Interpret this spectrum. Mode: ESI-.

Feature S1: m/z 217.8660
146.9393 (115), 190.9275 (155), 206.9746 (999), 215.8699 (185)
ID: Reads as inorganic or metal-containing ion. Estimated probability 0.65.
